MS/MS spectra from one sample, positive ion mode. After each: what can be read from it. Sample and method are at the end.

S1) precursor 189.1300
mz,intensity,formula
189.1309,100,C10H21OS+ precursor
83.0858,34,C6H11+
77.0059,19,C2H5OS+
97.1013,18,C7H13+ (C3H8OS lost)
69.0703,18,C5H9+
105.0371,17,C4H9OS+ (C6H12 lost)
55.0548,13,C4H7+
57.0704,10,C4H9+
91.0214,9,C3H7OS+ (C7H14 lost)
62.9904,9,CH3OS+
125.0964,7,C8H13O+ (C2H8S lost)
81.0702,7,C6H9+
95.0857,6,C7H11+ (C3H10OS lost)
71.0859,5,C5H11+
185.0488,4,
146.0594,4,
87.0265,4,C4H7S+
73.0110,3,C3H5S+
C10H21OS+; most likely C10H20OS as [M+H]+. No structure assigned. RT 2.9 min.

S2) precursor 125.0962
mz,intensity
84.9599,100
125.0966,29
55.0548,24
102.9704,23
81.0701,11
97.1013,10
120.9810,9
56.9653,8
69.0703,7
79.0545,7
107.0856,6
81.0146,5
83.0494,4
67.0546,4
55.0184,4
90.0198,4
Ion formula probably C8H13O+. May be an in-source fragment. Some main peaks are unassigned, so the spectrum may be mixed. RT 2.9 min.

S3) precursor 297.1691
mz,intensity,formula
95.0856,100,C7H11+
81.0701,83,C6H9+
93.0700,66,C7H9+
109.1013,56,C8H13+
67.0547,50,C5H7+
107.0857,50,C8H11+
121.1014,48,
135.0806,48,C9H11O+
119.0858,45,C9H11+
247.1696,44,
79.0544,42,C6H7+
111.0805,40,C7H11O+
133.1013,38,C10H13+
123.0805,37,C8H11O+
261.1490,36,C16H21O3+ (2 H2O lost)
71.0495,35,C4H7O+
279.2321,35,
97.0648,35,C6H9O+
C16H25O5+; most likely C16H24O5 as [M+H]+. No structure assigned. RT 3.0 min.

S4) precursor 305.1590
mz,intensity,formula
101.0599,100,C5H9O2+
69.0339,67,C4H5O+
83.0494,62,C5H7O+
119.0704,43,C5H11O3+
59.0497,43,C3H7O+
87.0442,36,C4H7O2+
115.0755,30,C6H11O2+
55.0548,17,C4H7+
151.0755,9,C9H11O2+
81.0702,8,C6H9+
95.0857,7,C7H11+
121.1014,5,
169.0863,5,C9H13O3+
263.1640,5,
73.0651,5,C4H9O+
109.0651,5,C7H9O+
155.0708,4,C8H11O3+
109.1015,4,C8H13+
C14H25O7+; most likely C14H24O7 as [M+H]+. No structure assigned. RT 3.0 min.

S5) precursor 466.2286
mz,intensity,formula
69.0339,100,C4H5O+
155.0704,34,C8H11O3+
87.0442,21,C4H7O2+
173.0811,12,C8H13O4+
259.1175,10,C12H19O6+
89.0598,7,C4H9O2+
191.0916,6,C8H15O5+
277.1280,5,C12H21O7+
105.0548,4,C4H9O3+
241.1072,3,
Tentatively CC(O)CC(=O)OC(C)CC(=O)OC(C)CC(=O)OC(C)CC(=O)OC(C)CC(=O)O (C20H32O11, [M+NH4]+). Likely class: Carboxylic acids and derivatives. RT 3.0 min.
Candidates for C20H32O11 [M+NH4]+, with the chance of each: CC(O)CC(=O)OC(C)CC(=O)OC(C)CC(=O)OC(C)CC(=O)OC(C)CC(=O)O, p=68%; something else, p=32%

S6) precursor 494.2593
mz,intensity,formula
69.0339,100,C4H5O+
155.0704,55,C8H11O3+
87.0443,34,C4H7O2+
173.0817,23,C8H13O4+
259.1173,18,C12H19O6+
95.0856,16,C7H11+
109.1012,15,C8H13+
133.0648,15,C9H9O+
81.0702,14,C6H9+
492.4052,14,
107.0859,13,C8H11+
277.1288,13,C12H21O7+
86.0967,11,
109.0648,11,C7H9O+
191.0913,10,C8H15O5+
133.0862,10,C6H13O3+
119.0856,10,C9H11+
97.0647,9,C6H9O+
C22H40NO11+; most likely C22H36O11 as [M+NH4]+. No structure assigned. RT 3.0 min.
Candidates for C22H36O11 [M+NH4]+, with the chance of each: CCOC(=O)CC(C)OC(=O)CC(C)OC(=O)CC(C)OC(=O)CC(C)OC(=O)CC(C)O (in silico), p=19%; something else, p=81%

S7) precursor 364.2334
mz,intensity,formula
101.0599,100,C5H9O2+
83.0494,64,C5H7O+
323.1168,18,
201.1121,18,C10H17O4+
119.0704,14,C5H11O3+
183.1022,13,C10H15O3+
55.0548,12,C4H7+
219.1228,11,C10H19O5+
341.1278,8,
81.0701,7,C6H9+
93.0700,7,C7H9+
95.0856,7,C7H11+
109.1013,5,C8H13+
109.0648,5,C7H9O+
105.0699,5,C8H9+
135.0809,5,C9H11O+
69.0702,5,C5H9+
97.0648,5,C6H9O+
Ion formula probably C17H34NO7+. RT 3.0 min.

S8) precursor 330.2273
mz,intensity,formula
267.1586,100,C15H23O4+ (C2H9NO lost)
81.0701,64,C6H9+
95.0857,59,C7H11+
93.0700,54,C7H9+
109.1013,50,C8H13+
107.0856,44,C8H11+
137.0599,40,C8H9O2+
67.0546,38,C5H7+
79.0545,38,C6H7+
121.1012,37,
83.0857,34,C6H11+
135.1172,34,C10H15+
69.0703,34,C5H9+
125.0963,34,C8H13O+
119.0855,33,C9H11+
277.2161,32,
105.0700,32,C8H9+
133.1012,29,C10H13+
Ion formula probably C17H32NO5+. RT 3.0 min.

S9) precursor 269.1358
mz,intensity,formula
269.1358,100,C12H22NaO5+ precursor
95.0856,25,C7H11+
81.0701,18,C6H9+
109.1013,17,C8H13+
67.0546,14,C5H7+
251.2008,11,
121.1014,8,
93.0700,7,C7H9+
107.0857,7,C8H11+
155.0680,7,C6H12NaO3+
85.0650,7,C5H9O+
123.1170,6,C9H15+
133.1011,6,C10H13+
119.0857,5,C9H11+
83.0858,5,C6H11+
135.1168,5,C10H15+
79.0545,4,C6H7+
69.0703,4,C5H9+
Ion formula probably C12H22NaO5+. RT 3.1 min.

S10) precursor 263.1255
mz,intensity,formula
263.1255,100,C13H20NaO4+ precursor
245.1567,54,
83.0857,20,C6H11+
81.0701,15,C6H9+
55.0548,11,C4H7+
177.0891,10,C9H14NaO2+ (C4H6O2 lost)
119.0857,9,C9H11+
93.0700,9,C7H9+
95.0858,9,C7H11+
129.0911,8,C7H13O2+
245.0994,8,
109.0648,8,C7H9O+
69.0703,8,C5H9+
107.0855,8,C8H11+
105.0698,7,C8H9+
161.0965,7,C11H13O+
79.0545,7,C6H7+
115.0755,7,C6H11O2+
Ion formula probably C13H20NaO4+. This scan alone may not settle the call. RT 3.1 min.

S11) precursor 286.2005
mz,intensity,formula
81.0701,100,C6H9+
95.0856,76,C7H11+
93.0700,62,C7H9+
99.0806,51,C6H11O+
109.1013,44,C8H13+
67.0546,40,C5H7+
121.1014,35,
119.0857,34,C9H11+
249.1848,34,
107.0857,33,C8H11+
113.0962,33,C7H13O+
133.1013,32,C10H13+
203.1799,29,
105.0702,29,C8H9+
85.1013,28,C6H13+
79.0544,27,C6H7+
83.0858,26,C6H11+
267.1960,26,
Ion formula probably C15H28NO4+. This scan alone may not settle the call. RT 3.1 min.

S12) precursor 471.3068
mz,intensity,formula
102.0915,100,C5H12NO+
471.3070,26,C24H43N2O7+ precursor
123.1169,17,C9H15+
81.0701,8,C6H9+
84.0809,5,C5H10N+
62.0605,4,C2H8NO+
128.1071,4,
89.0600,4,
184.1699,4,
Ion formula probably C24H43N2O7+. This scan alone may not settle the call. RT 3.1 min.

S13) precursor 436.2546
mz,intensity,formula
83.0494,100,C5H7O+
69.0339,81,C4H5O+
101.0598,65,C5H9O2+
109.1014,44,C8H13+
93.0701,38,C7H9+
169.0864,35,C9H13O3+
95.0856,33,C7H11+
87.0444,33,C4H7O2+
81.0701,32,C6H9+
187.0972,27,C9H15O4+
109.0650,27,C7H9O+
145.1015,26,C11H13+
105.0701,25,C8H9+
95.0494,24,C6H7O+
121.1012,24,
97.0650,24,C6H9O+
155.1069,24,C9H15O2+
123.0807,23,C8H11O+
C20H38NO9+; most likely C20H34O9 as [M+NH4]+. No structure assigned. RT 3.1 min.

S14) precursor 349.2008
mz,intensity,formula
349.1997,100,C20H29O5+ precursor
115.0755,31,C6H11O2+
109.1014,26,C8H13+
81.0701,26,C6H9+
95.0857,23,C7H11+
93.0700,22,C7H9+
97.0649,21,C6H9O+
69.0703,20,C5H9+
119.0856,17,C9H11+
83.0493,17,C5H7O+
67.0547,17,C5H7+
331.1898,16,C20H27O4+ (H2O lost)
131.0855,15,C10H11+
107.0857,15,C8H11+
109.0650,15,C7H9O+
79.0546,14,C6H7+
105.0701,14,C8H9+
101.0599,13,C5H9O2+
Ion formula C20H29O5+; adduct and structure open. This scan alone may not settle the call. RT 3.1 min.

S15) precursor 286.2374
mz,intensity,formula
286.2376,100,C16H32NO3+ precursor
271.2143,18,
240.1961,15,C14H26NO2+ (C2H6O lost)
112.0758,11,C6H10NO+
200.2011,8,C12H26NO+ (C4H6O2 lost)
175.0158,6,
88.0758,5,C4H10NO+
143.0945,4,
228.1961,4,C13H26NO2+ (C3H6O lost)
57.0704,2,C4H9+
81.0701,2,C6H9+
199.1933,2,
231.0786,2,
87.0680,2,
158.0813,2,C7H12NO3+
272.2178,1,
95.0857,1,C7H11+
82.0653,1,C5H8N+
Ion formula probably C16H32NO3+. RT 3.1 min.

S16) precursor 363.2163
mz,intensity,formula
363.2154,100,C19H32NaO5+ precursor
81.0701,38,C6H9+
93.0700,33,C7H9+
95.0858,32,C7H11+
121.1014,30,
121.0651,24,C8H9O+
79.0545,24,C6H7+
123.0806,23,C8H11O+
105.0701,22,C8H9+
109.0649,21,C7H9O+
109.1013,21,C8H13+
119.0857,20,C9H11+
107.0856,20,C8H11+
67.0547,20,C5H7+
131.0858,17,C10H11+
97.0650,17,C6H9O+
69.0703,17,C5H9+
309.2065,17,C18H29O4+ (CH3NaO lost)
C19H32NaO5+; most likely C19H32O5 as [M+Na]+. No structure assigned. Another ion of the same compound would help confirm this. RT 3.1 min.

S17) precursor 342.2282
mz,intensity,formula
81.0701,100,C6H9+
105.0701,72,C8H9+
95.0856,72,C7H11+
93.0701,68,C7H9+
107.0856,62,C8H11+
67.0547,60,C5H7+
91.0543,59,C7H7+
119.0858,58,C9H11+
123.0805,55,C8H11O+
79.0545,52,C6H7+
109.0650,50,C7H9O+
121.1013,50,
133.1013,48,C10H13+
107.0492,45,C7H7O+
145.1013,44,C11H13+
69.0703,44,C5H9+
131.0858,42,C10H11+
97.0650,42,C6H9O+
Ion formula C18H32NO5+; adduct and structure open. This scan alone may not settle the call. RT 3.2 min.

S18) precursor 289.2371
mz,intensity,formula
83.0858,100,C6H11+
95.0857,93,C7H11+
81.0702,92,C6H9+
97.1014,90,C7H13+
69.0703,89,C5H9+
217.1956,83,C16H25+ (H8O4 lost)
135.1170,70,C10H15+
121.1014,69,
235.2060,63,C16H27O+ (3 H2O lost)
109.1013,53,C8H13+
253.2165,52,C16H29O2+ (2 H2O lost)
93.0700,44,C7H9+
133.1014,44,C10H13+
107.0857,43,C8H11+
55.0548,42,C4H7+
67.0546,41,C5H7+
147.1171,40,C11H15+
231.1384,38,
C16H33O4+; most likely C16H32O4 as [M+H]+. No structure assigned. Likely class: Fatty Acyls. RT 3.2 min.
Candidates for C16H32O4 [M+H]+, with the chance of each: 10,16-dihydroxyhexadecanoic acid, O=C(O)CCCCCCCCC(O)CCCCCCO, p=13%; 9,16-dihydroxy-palmitic acid, O=C(O)CCCCCCCC(O)CCCCCCCO, p=5%; 11,16-dihydroxyhexadecanoic acid, O=C(O)CCCCCCCCCC(O)CCCCCO, p=3%; something else, p=79%

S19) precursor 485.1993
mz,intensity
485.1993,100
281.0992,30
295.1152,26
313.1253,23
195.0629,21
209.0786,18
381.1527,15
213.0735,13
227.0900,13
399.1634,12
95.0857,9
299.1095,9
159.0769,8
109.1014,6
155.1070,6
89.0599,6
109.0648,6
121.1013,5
Low-mass fragments fit 109.1014 C8H13+, 95.0857 C7H11+, 89.0599 C4H9O2+. Possible markers: 89.0599 (polyethylene glycol unit). RT 3.2 min.

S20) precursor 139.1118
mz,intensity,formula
56.9653,100,
139.1122,83,C9H15O+ precursor
69.0703,40,C5H9+ (C4H6O lost)
93.0701,38,C7H9+ (C2H6O lost)
121.1014,36,
95.0857,32,C7H11+ (C2H4O lost)
81.0701,29,C6H9+ (C3H6O lost)
97.0650,20,C6H9O+ (C3H6 lost)
79.0545,16,C6H7+ (C3H8O lost)
55.0547,16,C4H7+ (C5H8O lost)
67.0546,12,C5H7+ (C4H8O lost)
83.0494,11,C5H7O+ (C4H8 lost)
116.9727,7,
97.1012,7,C7H13+ (C2H2O lost)
74.0968,6,
83.0858,6,C6H11+ (C3H4O lost)
57.0340,5,C3H5O+ (C6H10 lost)
95.0494,5,C6H7O+ (C3H8 lost)
Ion formula C9H15O+; adduct and structure open. May be an in-source fragment. RT 3.2 min.

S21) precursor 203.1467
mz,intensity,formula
203.1465,100,C11H23OS+ precursor
97.1013,20,C7H13+
77.0058,19,C2H5OS+
69.0702,17,C5H9+
83.0857,16,C6H11+
55.0548,11,C4H7+
162.0802,10,
105.0370,9,C4H9OS+ (C7H14 lost)
57.0704,9,C4H9+
71.0859,8,C5H11+
95.0856,7,C7H11+
171.0858,6,
91.0213,6,C3H7OS+
62.9904,6,CH3OS+
81.0701,6,C6H9+
111.1170,5,C8H15+ (C3H8OS lost)
119.0857,5,
145.1012,4,
C11H23OS+; most likely C11H22OS as [M+H]+. No structure assigned. RT 3.3 min.

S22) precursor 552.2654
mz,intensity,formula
69.0339,100,C4H5O+
155.0705,39,C8H11O3+
87.0442,13,C4H7O2+
173.0814,10,C8H13O4+
259.1173,8,C12H19O6+
241.1069,4,C12H17O5+
345.1551,4,
191.0914,4,
277.1282,3,
[M+NH4]+ of C24H38O13, probably CC(O)CC(=O)OC(C)CC(=O)OC(C)CC(=O)OC(C)CC(=O)OC(C)CC(=O)OC(C)CC(=O)O. Likely class: Carboxylic acids and derivatives. RT 3.3 min.
Candidates for C24H38O13 [M+NH4]+, with the chance of each: CC(O)CC(=O)OC(C)CC(=O)OC(C)CC(=O)OC(C)CC(=O)OC(C)CC(=O)OC(C)CC(=O)O, p=78%; something else, p=22%

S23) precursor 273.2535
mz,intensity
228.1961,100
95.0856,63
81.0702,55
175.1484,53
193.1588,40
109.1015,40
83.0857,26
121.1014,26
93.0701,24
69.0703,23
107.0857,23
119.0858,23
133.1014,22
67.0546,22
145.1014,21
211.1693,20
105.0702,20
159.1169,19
Mass differences fit C2H7N to 228.1961. Low-mass fragments fit 95.0856 C7H11+, 83.0857 C6H11+, 69.0703 C5H9+, 67.0546 C5H7+. Tentative formulas, best first: C15H33N2O2+ (80% of fragment height). RT 3.3 min.

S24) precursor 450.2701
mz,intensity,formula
83.0494,100,C5H7O+
101.0600,63,C5H9O2+
69.0340,24,C4H5O+
187.0969,23,C9H15O4+
169.0863,22,C9H13O3+
183.1023,19,C10H15O3+
156.0327,15,
205.1072,14,C9H17O5+
287.1491,14,C14H23O6+
55.0548,11,C4H7+
95.0857,11,C7H11+
87.0443,11,C4H7O2+
201.1122,11,C10H17O4+
81.0701,10,C6H9+
109.1014,10,C8H13+
305.1591,8,C14H25O7+
107.0858,8,C8H11+
155.1070,7,C9H15O2+
C21H40NO9+; most likely C21H36O9 as [M+NH4]+. No structure assigned. RT 3.3 min.

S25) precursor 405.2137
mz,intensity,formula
83.0494,100,C5H7O+
101.0599,80,C5H9O2+
69.0339,29,C4H5O+
55.0548,13,C4H7+
87.0443,12,C4H7O2+
169.0865,9,C9H13O3+
187.0970,9,C9H15O4+
81.0703,6,C6H9+
105.0548,6,C4H9O3+
93.0701,6,C7H9+
107.0857,6,C8H11+
183.1026,5,C10H15O3+
95.0856,5,C7H11+
109.1013,5,C8H13+
109.0652,4,C7H9O+
119.0857,4,C9H11+
105.0700,4,C8H9+
97.0649,4,C6H9O+
Ion formula probably C19H33O9+. RT 3.3 min.

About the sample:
Source given for the study: environmental samples
Instrument: Q Exactive
Preparation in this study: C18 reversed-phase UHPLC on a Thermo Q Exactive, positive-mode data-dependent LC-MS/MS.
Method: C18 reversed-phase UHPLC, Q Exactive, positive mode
Study: EMP 500 Metabolomics
Keywords: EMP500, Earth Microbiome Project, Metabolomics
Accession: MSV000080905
